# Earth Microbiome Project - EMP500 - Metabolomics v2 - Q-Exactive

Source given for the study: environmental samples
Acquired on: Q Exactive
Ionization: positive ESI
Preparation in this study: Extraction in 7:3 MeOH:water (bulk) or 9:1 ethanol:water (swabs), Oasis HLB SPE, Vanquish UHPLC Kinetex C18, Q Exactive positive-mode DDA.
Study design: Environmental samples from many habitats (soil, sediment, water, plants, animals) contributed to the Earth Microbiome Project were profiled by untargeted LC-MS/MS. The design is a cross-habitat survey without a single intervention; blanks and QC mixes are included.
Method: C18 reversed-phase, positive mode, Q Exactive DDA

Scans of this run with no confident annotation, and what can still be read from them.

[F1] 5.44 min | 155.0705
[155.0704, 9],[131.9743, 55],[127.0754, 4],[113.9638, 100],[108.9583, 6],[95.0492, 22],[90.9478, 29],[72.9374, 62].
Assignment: Precursor loses C2H4O2 to 95.0492. Composition C8H11O3+; not identified further. Some main peaks are unassigned, so the spectrum may be mixed.

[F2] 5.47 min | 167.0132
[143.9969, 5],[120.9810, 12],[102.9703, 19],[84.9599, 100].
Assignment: Likely inorganic or metal-containing ion. (p = 0.80)

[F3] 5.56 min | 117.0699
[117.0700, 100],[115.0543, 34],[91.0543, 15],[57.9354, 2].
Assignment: Composition C9H9+; not identified further.

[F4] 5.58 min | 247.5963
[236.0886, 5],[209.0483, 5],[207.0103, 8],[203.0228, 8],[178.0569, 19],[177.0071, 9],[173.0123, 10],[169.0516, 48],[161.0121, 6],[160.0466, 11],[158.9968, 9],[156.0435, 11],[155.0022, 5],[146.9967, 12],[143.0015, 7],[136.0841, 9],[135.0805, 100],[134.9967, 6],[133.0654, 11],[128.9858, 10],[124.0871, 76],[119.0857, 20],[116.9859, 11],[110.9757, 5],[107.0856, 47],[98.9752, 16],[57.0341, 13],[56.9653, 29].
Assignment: Formula: undetermined. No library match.

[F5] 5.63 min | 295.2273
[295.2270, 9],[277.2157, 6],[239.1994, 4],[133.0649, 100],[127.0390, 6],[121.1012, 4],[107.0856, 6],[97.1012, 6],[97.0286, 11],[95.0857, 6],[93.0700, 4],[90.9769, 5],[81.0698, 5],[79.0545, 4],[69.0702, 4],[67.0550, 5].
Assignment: Ion formula probably C18H31O3+. This scan alone may not settle the call. (p = 0.78)

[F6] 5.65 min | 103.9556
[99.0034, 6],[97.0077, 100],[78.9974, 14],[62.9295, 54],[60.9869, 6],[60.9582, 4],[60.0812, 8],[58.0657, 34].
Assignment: Formula: undetermined. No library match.

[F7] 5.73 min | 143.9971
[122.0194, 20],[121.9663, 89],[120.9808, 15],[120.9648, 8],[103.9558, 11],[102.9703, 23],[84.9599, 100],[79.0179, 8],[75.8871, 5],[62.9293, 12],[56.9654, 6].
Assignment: Likely inorganic or metal-containing ion. (p = 0.80)

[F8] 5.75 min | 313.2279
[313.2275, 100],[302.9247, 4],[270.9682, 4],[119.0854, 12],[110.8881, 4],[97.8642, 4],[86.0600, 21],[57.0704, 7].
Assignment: Likely formula C20H28N2O ([M+H]+, ion C20H29N2O+). This scan alone may not settle the call. (p = 0.71).
Possible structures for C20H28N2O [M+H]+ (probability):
35% CCCC12CN3CC(C)(CN(C1)C3c1ccc(CC)cc1)C2=O
6% CCc1ccc(C2N3CC4(CC)CN2CC(CC)(C3)C4=O)cc1
59% something else

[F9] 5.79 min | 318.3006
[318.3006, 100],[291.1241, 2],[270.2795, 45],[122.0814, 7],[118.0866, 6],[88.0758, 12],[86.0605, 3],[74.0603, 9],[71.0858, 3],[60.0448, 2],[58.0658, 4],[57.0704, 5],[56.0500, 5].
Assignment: Fragments: 270.2795 C17H36NO+, 122.0814 C4H12NO3+, 88.0758 C4H10NO+, 74.0603 C3H8NO+. [M+H]+ of C18H39NO3; a weak lead is N,N-bis(2-hydroxyethyl)tetradecan-1-amine oxide, CCCCCCCCCCCCCC[N+]([O-])(CCO)CCO or something close to it. Likely class: Organonitrogen compounds. (p = 0.68).
Possible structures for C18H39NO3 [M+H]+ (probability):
68% N,N-bis(2-hydroxyethyl)tetradecan-1-amine oxide, CCCCCCCCCCCCCC[N+]([O-])(CCO)CCO
32% something else

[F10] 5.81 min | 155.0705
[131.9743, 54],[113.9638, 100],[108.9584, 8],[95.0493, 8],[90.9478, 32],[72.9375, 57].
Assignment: Composition C8H11O3+; not identified further. Some main peaks are unassigned, so the spectrum may be mixed.

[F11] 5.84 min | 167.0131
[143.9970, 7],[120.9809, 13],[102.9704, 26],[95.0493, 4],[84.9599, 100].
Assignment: Likely inorganic or metal-containing ion. (p = 0.80)

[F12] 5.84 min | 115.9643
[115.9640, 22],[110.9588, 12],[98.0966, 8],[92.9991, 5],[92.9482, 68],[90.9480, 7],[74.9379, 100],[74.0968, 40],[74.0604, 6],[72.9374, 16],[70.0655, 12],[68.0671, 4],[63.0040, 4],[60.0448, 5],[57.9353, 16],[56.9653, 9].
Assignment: Likely inorganic or metal-containing ion. (p = 0.80)

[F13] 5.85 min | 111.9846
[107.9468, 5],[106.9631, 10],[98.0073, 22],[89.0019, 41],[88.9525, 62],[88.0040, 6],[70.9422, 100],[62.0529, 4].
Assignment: Likely inorganic or metal-containing ion. (p = 0.80)

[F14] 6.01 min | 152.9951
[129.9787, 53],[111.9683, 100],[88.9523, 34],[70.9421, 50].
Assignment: Likely inorganic or metal-containing ion. (p = 0.80)

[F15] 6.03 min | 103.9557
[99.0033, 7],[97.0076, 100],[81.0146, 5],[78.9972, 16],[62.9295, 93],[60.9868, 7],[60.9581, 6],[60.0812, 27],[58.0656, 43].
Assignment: Formula: undetermined. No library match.
